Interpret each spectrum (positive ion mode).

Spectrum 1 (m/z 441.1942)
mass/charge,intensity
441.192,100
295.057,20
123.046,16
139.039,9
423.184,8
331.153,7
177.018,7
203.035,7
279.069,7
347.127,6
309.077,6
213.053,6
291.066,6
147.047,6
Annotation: Ion formula probably C25H29O7+. Estimated probability 0.60. Elutes at 183 s.
Annotated peaks: m/z 123.046 C7H7O2+; m/z 139.039 C7H7O3+; m/z 177.018 C9H5O4+; m/z 203.035 C11H7O4+; m/z 213.053 C13H9O3+; m/z 295.057 C17H11O5+; m/z 309.077 C18H13O5+; m/z 331.153 C19H23O5+; m/z 347.127 C22H19O4+; m/z 423.184 C25H27O6+; m/z 441.192 precursor

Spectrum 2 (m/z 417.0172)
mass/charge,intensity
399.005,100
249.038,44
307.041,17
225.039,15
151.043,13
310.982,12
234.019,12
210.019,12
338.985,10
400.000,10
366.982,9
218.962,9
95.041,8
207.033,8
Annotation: Ion formula probably C17H15Cl2O8+. Estimated probability 0.52. Elutes at 179 s.
Annotated peaks: m/z 218.962 C8H5Cl2O3+; m/z 225.039 C10H9O6+; m/z 338.985 C15H9Cl2O5+; m/z 399.005 C17H13Cl2O7+

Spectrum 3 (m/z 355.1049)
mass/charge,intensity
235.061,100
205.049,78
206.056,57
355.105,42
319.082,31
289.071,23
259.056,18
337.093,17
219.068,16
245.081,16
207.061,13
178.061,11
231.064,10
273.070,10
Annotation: [M+H]+ of C16H18O9; a weak lead is Biflorin, Cc1cc(=O)c2c(O)c(C3OC(CO)C(O)C(O)C3O)c(O)cc2o1 or something close to it. Estimated probability 0.52. Elutes at 83 s.
Possible structures for C16H18O9 [M+H]+ (probability): Biflorin, Cc1cc(=O)c2c(O)c(C3OC(CO)C(O)C(O)C3O)c(O)cc2o1 20%; Isobiflorin, Cc1cc(=O)c2c(O)cc(O)c(C3OC(CO)C(O)C(O)C3O)c2o1 20%; none of these 60%
Annotated peaks: m/z 205.049 C11H9O4+; m/z 219.068 C12H11O4+; m/z 231.064 C13H11O4+; m/z 235.061 C12H11O5+; m/z 245.081 C14H13O4+; m/z 289.071 C15H13O6+; m/z 319.082 C16H15O7+; m/z 337.093 C16H17O8+; m/z 355.105 precursor

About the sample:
Mass spectrometer: Maxis II HD Bruker q-TOF
Preparation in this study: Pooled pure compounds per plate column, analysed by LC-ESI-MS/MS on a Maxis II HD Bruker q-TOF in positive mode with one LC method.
Run type: standard
Material: 8-(2-hydroxypropan-2-yl)-8,9-dihydrofuro[2,3-h]chromen-2-one
Dataset: NIH NGC Natural Products 2406 Standards analyzed by untargeted LC-MS/MS in positive ionization mode - part 1
